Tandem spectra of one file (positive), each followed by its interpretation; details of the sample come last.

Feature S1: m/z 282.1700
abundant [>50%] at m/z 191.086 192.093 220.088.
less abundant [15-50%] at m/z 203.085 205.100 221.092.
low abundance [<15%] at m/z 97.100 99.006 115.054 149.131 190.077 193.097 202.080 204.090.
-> Small ions: 97.100 C7H13+. Elutes at 424 s.

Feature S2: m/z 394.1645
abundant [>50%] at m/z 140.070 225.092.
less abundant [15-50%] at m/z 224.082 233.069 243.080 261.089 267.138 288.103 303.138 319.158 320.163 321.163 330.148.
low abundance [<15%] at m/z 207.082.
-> Ranked ion formulas (unconfirmed): C15H28N3O7S+, score 0.14. Precursor loses CH2O2 + H2O to 330.148, C2H2O3 to 320.163. Elutes at 424 s.

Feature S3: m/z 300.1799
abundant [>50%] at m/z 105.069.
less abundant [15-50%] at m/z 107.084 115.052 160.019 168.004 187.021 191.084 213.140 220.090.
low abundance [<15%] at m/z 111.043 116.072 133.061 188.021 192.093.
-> Ion formula probably C15H26NO5+. A better scan would help confirm this. Elutes at 426 s.

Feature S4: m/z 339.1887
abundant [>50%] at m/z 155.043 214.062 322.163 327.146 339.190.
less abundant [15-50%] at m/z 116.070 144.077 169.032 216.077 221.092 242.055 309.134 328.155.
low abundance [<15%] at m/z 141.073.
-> Ion formula probably C15H28N2NaO5+. A better scan would help confirm this. Elutes at 427 s.

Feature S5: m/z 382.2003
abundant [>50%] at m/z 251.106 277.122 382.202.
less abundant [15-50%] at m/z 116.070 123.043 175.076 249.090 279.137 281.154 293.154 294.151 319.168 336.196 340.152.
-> Precursor loses C3H6 to 340.152, CH2O2 to 336.196. Small ions: 116.070 C5H10NO2+. Elutes at 427 s.

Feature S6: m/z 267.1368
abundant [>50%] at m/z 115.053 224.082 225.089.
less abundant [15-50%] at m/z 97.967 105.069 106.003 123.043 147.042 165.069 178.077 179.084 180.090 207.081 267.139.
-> Ion formula probably C18H19O2+. Elutes at 429 s.
Peak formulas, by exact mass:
  105.069: C8H9+ (loss of C10H10O2)
  115.053: C9H7+ (loss of C9H12O2)
  123.043: C7H7O2+ (loss of C11H12)
  147.042: C9H7O2+ (loss of C9H12)
  165.069: C13H9+ (loss of C5H10O2)
  179.084: C14H11+ (loss of C4H8O2)
  207.081: C15H11O+ (loss of C3H8O)
  225.089: C15H13O2+ (loss of C3H6)
  267.139: C18H19O2+ precursor

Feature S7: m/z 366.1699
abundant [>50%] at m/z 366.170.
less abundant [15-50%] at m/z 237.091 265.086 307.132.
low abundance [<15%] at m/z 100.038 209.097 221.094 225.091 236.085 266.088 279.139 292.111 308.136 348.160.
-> Ion formula probably C22H24NO4+. Elutes at 430 s.
Peak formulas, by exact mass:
  100.038: C4H6NO2+
  221.094: C16H13O+ (loss of C6H11NO3)
  225.091: C15H13O2+ (loss of C7H11NO2)
  237.091: C16H13O2+ (loss of C6H11NO2)
  279.139: C19H19O2+ (loss of C3H5NO2)
  307.132: C20H19O3+ (loss of C2H5NO)
  348.160: C22H22NO3+ (loss of H2O)
  366.170: C22H24NO4+ precursor

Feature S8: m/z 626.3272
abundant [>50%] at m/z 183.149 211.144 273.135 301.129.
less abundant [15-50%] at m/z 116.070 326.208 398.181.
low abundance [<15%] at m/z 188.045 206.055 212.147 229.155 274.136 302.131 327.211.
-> Likely formula C31H43N7O7 ([M+H]+, ion C31H44N7O7+). Elutes at 431 s.
Peak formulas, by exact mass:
  116.070: C5H10NO2+
  183.149: C10H19N2O+
  188.045: C9H6N3O2+
  206.055: C9H8N3O3+
  398.181: C20H24N5O4+

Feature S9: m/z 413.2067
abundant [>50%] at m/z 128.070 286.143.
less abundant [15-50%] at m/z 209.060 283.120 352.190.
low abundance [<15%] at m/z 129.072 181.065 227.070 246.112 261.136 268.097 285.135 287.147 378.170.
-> Ion formula probably C23H29N2O5+. Elutes at 432 s.
Peak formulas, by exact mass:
  128.070: C6H10NO2+
  181.065: C13H9O+
  209.060: C14H9O2+
  227.070: C14H11O3+ (loss of C9H18N2O2)
  246.112: C14H16NO3+ (loss of C9H13NO2)
  261.136: C18H17N2+ (loss of C5H12O5)
  268.097: C16H14NO3+ (loss of C7H15NO2)
  283.120: C20H15N2+ (loss of C3H14O5)
  285.135: C20H17N2+ (loss of C3H12O5)
  286.143: C17H20NO3+ (loss of C6H9NO2)
  352.190: C22H26NO3+ (loss of CH3NO2)
  378.170: C23H24NO4+ (loss of H2O + NH3)

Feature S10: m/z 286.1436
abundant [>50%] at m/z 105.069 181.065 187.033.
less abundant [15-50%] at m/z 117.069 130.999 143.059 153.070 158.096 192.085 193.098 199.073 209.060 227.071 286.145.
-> Ion formula probably C17H20NO3+. Elutes at 433 s.
Peak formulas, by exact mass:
  105.069: C8H9+ (loss of C9H11NO3)
  117.069: C9H9+ (loss of C8H11NO3)
  153.070: C12H9+ (loss of C5H11NO3)
  158.096: C11H12N+ (loss of C6H8O3)
  181.065: C13H9O+ (loss of C4H11NO2)
  193.098: C15H13+ (loss of C2H7NO3)
  199.073: C13H11O2+ (loss of C4H9NO)
  227.071: C14H11O3+ (loss of C3H9N)

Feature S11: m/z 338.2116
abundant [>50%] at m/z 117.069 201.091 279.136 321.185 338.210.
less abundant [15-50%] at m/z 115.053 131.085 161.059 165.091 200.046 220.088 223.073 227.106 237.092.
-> Ranked ion formulas (unconfirmed): C19H32NO2S+, score 0.51; C22H28NO2+, score 0.48. Assuming C19H32NO2S+: assigned ions: 321.185 C19H29O2S+, 279.136 C16H23O2S+, 237.092 C13H17O2S+, 227.106 C12H19O2S+, 201.091 C10H17O2S+, 165.091 C10H13O2+, 161.059 C10H9O2+, 131.085 C10H11+, 117.069 C9H9+, 115.053 C9H7+. Precursor loses NH3 to 321.185, C3H9N to 279.136. Elutes at 434 s.

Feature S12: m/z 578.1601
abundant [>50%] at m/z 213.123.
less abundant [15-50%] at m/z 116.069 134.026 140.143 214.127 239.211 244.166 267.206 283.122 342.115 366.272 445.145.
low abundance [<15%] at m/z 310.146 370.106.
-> Small ions: 140.143 C9H18N+, 116.069 C5H10NO2+. Elutes at 435 s.

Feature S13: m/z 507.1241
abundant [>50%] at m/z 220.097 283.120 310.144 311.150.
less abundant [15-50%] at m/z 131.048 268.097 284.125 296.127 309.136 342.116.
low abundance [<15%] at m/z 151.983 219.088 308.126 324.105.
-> Likely metal adduct ion. Elutes at 444 s.

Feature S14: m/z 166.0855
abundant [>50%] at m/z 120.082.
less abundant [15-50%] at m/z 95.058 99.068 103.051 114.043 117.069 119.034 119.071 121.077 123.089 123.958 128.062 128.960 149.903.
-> Likely formula C9H11NO2 ([M+H]+, ion C9H12NO2+). Some main peaks are unassigned, so the spectrum may be mixed. Elutes at 452 s.

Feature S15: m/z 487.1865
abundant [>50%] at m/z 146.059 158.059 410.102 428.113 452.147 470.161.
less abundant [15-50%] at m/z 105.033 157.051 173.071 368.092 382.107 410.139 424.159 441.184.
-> Likely formula C28H26N2O6 ([M+H]+, ion C28H27N2O6+). Elutes at 454 s.
Peak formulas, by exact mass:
  105.033: C7H5O+
  146.059: C9H8NO+
  158.059: C10H8NO+
  173.071: C10H9N2O+
  382.107: C24H16NO4+ (loss of C4H11NO2)
  410.102: C25H16NO5+ (loss of C3H11NO)
  410.139: C26H20NO4+ (loss of C2H7NO2)
  428.113: C25H18NO6+ (loss of C3H9N)
  452.147: C28H22NO5+ (loss of H2O + NH3)
  470.161: C28H24NO6+ (loss of NH3)

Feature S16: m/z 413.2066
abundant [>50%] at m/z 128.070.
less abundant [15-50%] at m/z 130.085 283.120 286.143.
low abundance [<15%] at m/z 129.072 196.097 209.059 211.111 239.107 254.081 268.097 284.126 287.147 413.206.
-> Ranked ion formulas (unconfirmed): C23H29N2O5+, score 0.54; C20H33N2O5S+, score 0.44. Top candidate: [M+H]+ of C23H28N2O5. Assuming C23H29N2O5+: fragments: 286.143 C17H20NO3+, 283.120 C20H15N2+, 268.097 C16H14NO3+, 254.081 C15H12NO3+, 239.107 C16H15O2+, 211.111 C15H15O+, 209.059 C14H9O2+, 196.097 C10H14NO3+, 130.085 C6H12NO2+, 128.070 C6H10NO2+. Elutes at 455 s.

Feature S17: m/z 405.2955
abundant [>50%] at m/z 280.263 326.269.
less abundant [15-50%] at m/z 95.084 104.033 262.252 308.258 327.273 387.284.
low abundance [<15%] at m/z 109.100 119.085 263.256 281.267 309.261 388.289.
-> Likely formula C20H40N2O6 ([M+H]+, ion C20H41N2O6+). Elutes at 457 s.
Peak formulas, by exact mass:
  95.084: C7H11+
  104.033: C3H6NO3+
  109.100: C8H13+
  119.085: C9H11+
  262.252: C18H32N+ (loss of C2H9NO6)
  280.263: C18H34NO+ (loss of C2H7NO5)
  308.258: C19H34NO2+ (loss of CH7NO4)
  326.269: C19H36NO3+ (loss of CH5NO3)
  387.284: C20H39N2O5+ (loss of H2O)

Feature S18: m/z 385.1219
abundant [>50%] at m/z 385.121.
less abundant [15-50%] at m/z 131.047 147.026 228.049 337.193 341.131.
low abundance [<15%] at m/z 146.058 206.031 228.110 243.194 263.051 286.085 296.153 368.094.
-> Ranked ion formulas (unconfirmed): C17H25N2O4S2+, score 0.25. Precursor loses NH3 to 368.094, CO2 to 341.131. Elutes at 460 s.

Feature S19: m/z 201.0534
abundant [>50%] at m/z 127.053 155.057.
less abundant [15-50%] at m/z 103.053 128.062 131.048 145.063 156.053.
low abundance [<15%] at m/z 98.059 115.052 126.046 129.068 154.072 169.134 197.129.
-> Precursor loses C2H2O3 to 127.053, C3H2O3 to 115.052. Elutes at 463 s.

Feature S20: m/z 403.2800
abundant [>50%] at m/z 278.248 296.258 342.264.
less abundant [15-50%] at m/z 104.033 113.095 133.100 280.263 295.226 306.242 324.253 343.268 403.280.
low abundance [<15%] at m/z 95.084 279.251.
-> Small ions: 104.033 C3H6NO3+. Elutes at 467 s.

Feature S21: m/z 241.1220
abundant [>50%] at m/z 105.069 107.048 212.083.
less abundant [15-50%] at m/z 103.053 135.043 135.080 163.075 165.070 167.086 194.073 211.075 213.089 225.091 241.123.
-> Ion formula probably C16H17O2+. May be an in-source fragment. Elutes at 491 s.
Peak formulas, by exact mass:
  103.053: C8H7+ (loss of C8H10O2)
  105.069: C8H9+ (loss of C8H8O2)
  107.048: C7H7O+ (loss of C9H10O)
  135.043: C8H7O2+ (loss of C8H10)
  135.080: C9H11O+ (loss of C7H6O)
  163.075: C10H11O2+ (loss of C6H6)
  165.070: C13H9+ (loss of C3H8O2)
  167.086: C13H11+ (loss of C3H6O2)
  211.075: C14H11O2+ (loss of C2H6)
  213.089: C14H13O2+ (loss of C2H4)
  225.091: C15H13O2+ (loss of CH4)
  241.123: C16H17O2+ precursor

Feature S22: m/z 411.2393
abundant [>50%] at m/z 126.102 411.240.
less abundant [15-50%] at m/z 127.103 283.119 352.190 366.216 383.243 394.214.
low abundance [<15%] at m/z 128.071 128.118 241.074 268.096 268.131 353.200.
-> Ranked ion formulas (unconfirmed): C20H35N4O3S+, score 0.45; C23H31N4O3+, score 0.17. Precursor loses NH3 to 394.214, CO to 383.243, CH3NO to 366.216. Elutes at 493 s.

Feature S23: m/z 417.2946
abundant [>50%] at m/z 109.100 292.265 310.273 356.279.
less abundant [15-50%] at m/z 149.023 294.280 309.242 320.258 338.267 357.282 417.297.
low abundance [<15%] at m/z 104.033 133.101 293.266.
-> Likely formula C21H40N2O6 ([M+H]+, ion C21H41N2O6+). Elutes at 494 s.
Peak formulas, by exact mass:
  104.033: C3H6NO3+
  109.100: C8H13+
  133.101: C10H13+
  149.023: C8H5O3+
  294.280: C19H36NO+ (loss of C2H5NO5)
  309.242: C19H33O3+ (loss of C2H8N2O3)
  310.273: C19H36NO2+ (loss of C2H5NO4)
  320.258: C20H34NO2+ (loss of CH7NO4)
  338.267: C20H36NO3+ (loss of CH5NO3)
  356.279: C20H38NO4+ (loss of CH3NO2)
  417.297: C21H41N2O6+ precursor

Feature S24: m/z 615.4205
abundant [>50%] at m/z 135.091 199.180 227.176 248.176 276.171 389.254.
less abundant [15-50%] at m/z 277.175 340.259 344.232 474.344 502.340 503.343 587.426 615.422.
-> Likely GameXPeptide F, CC(C)CC1NC(=O)C(Cc2ccc(N)cc2)NC(=O)C(CC(C)C)NC(=O)C(CC(C)C)NC(=O)C(CC(C)C)NC1=O or a close isomer (C33H54N6O5, [M+H]+). Likely class: Carboxylic acids and derivatives. Elutes at 509 s.
Structure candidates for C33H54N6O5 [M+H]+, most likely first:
  GameXPeptide F, CC(C)CC1NC(=O)C(Cc2ccc(N)cc2)NC(=O)C(CC(C)C)NC(=O)C(CC(C)C)NC(=O)C(CC(C)C)NC1=O, p=0.73
  other, p=0.27
Peak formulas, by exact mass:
  135.091: C8H11N2+
  199.180: C11H23N2O+
  248.176: C14H22N3O+
  344.232: C20H30N3O2+
  389.254: C21H33N4O3+
  587.426: C32H55N6O4+ (loss of CO)
  615.422: C33H55N6O5+ precursor

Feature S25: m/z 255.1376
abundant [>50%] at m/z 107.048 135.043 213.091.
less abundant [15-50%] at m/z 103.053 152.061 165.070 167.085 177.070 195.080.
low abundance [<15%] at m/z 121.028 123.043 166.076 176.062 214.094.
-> Likely calcium adduct ion: CaC14H24Na+. Elutes at 528 s.

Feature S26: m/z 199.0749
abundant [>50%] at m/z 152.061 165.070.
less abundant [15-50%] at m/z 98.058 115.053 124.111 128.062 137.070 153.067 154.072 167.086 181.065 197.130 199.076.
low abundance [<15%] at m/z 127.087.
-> Ion formula probably C13H11O2+. A better scan would help confirm this. Elutes at 530 s.

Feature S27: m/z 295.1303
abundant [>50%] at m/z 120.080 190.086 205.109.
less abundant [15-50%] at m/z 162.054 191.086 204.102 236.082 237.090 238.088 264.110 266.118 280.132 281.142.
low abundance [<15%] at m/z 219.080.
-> Likely formula C14H18N2O5 ([M+H]+, ion C14H19N2O5+). Likely class: Carboxylic acids and derivatives. A better scan would help confirm this. Elutes at 531 s.
Peak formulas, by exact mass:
  162.054: C9H8NO2+ (loss of C5H11NO3)
  190.086: C11H12NO2+ (loss of C3H7NO3)
  204.102: C12H14NO2+ (loss of C2H5NO3)

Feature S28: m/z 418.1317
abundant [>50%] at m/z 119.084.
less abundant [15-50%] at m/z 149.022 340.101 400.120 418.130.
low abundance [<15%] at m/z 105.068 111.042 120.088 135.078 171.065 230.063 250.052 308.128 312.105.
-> Ranked ion formulas (unconfirmed): C21H25ClN3O2S+, score 0.26. Precursor loses H2O to 400.120. Elutes at 534 s.

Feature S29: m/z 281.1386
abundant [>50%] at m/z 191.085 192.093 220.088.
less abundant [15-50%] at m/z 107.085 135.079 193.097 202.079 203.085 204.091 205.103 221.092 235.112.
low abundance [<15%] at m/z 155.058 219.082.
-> Precursor loses C6H10O4 to 135.079. Elutes at 546 s.

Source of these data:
Species: Photorhabdus or Xenorhabdus
Instrument: impact
Preparation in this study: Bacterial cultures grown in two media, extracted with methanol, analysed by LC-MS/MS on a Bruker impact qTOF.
Extract: methanol
Method: Bruker impact qTOF LC-MS/MS
Material: bacterial culture extract
Dataset: PhotoXeno Thai screen
MassIVE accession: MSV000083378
